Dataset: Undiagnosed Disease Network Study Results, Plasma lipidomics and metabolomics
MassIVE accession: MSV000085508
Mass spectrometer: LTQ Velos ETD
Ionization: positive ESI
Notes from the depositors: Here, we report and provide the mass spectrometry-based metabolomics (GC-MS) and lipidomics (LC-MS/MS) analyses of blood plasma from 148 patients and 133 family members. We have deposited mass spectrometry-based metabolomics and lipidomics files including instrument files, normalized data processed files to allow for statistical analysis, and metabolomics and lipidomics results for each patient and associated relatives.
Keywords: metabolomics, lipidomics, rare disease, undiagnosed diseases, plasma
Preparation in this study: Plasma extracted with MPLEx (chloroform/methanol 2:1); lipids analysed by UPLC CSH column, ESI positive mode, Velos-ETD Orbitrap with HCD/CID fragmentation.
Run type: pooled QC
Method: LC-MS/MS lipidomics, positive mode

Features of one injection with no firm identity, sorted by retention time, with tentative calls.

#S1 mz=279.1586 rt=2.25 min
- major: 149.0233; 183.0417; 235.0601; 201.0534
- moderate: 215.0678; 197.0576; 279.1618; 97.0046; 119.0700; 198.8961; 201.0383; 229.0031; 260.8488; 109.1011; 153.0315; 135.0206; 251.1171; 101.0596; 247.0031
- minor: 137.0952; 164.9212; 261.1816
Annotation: Ion C16H23O4+, likely [M+H]+ of C16H22O4; structure open.

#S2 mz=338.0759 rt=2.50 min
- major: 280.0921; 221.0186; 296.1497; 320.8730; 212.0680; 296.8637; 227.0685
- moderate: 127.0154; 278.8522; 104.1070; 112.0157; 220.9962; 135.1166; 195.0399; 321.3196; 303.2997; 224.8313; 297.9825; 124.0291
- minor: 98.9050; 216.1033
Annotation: By mass alone: 135.1166 C10H15+, 104.1070 C5H14NO+.

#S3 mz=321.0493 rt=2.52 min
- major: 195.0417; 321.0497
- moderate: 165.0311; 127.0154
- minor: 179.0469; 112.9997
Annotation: Ranked ion formulas (unconfirmed): C8H19O9P2+, score 0.62; C14H15ClNaO5+, score 0.16. The first would be C8H18O9P2 as [M+H]+. Assuming C8H19O9P2+: assigned ions: 195.0417 C6H12O5P+, 165.0311 C5H10O4P+, 127.0154 C2H8O4P+.

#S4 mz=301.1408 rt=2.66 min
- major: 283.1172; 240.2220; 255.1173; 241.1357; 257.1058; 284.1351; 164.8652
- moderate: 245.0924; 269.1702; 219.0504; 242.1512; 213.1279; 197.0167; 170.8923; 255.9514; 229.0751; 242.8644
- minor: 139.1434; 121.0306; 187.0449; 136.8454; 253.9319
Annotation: Tentative composition C16H22NaO4+. Another ion of the same compound would help confirm this. Some main peaks are unassigned, so the spectrum may be mixed.

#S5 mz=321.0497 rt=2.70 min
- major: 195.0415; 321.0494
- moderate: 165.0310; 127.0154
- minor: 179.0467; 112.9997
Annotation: Ranked ion formulas (unconfirmed): C8H19O9P2+, score 0.21.

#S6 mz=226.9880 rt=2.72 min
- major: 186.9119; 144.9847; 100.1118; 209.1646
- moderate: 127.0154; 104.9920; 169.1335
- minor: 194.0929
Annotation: Likely salt cluster ion: C4H7O5Na4+. A better scan would help confirm this.

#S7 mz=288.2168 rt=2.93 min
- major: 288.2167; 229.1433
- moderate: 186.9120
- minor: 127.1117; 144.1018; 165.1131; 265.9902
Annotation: Tentative composition C15H30NO4+.
Peak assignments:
127.1117 C8H15O+
144.1018 C7H14NO2+
229.1433 C12H21O4+
288.2167 C15H30NO4+ (precursor)

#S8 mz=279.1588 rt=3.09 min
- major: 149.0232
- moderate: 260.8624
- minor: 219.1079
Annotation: Ion C16H23O4+, likely [M+H]+ of C16H22O4; structure open. Likely class: Benzene and substituted derivatives.
Peak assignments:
149.0232 C8H5O3+
Structure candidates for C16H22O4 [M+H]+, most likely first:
Dibutyl phthalate, CCCCOC(=O)c1ccccc1C(=O)OCCCC: 0.30
MEHP, CCCCC(CC)COC(=O)c1ccccc1C(=O)O: 0.11
Diisobutyl phthalate, CC(C)COC(=O)c1ccccc1C(=O)OCC(C)C: 0.10
Octyl hydrogen phthalate, CCCCCCCCOC(=O)c1ccccc1C(=O)O: 0.06
none of these: 0.43
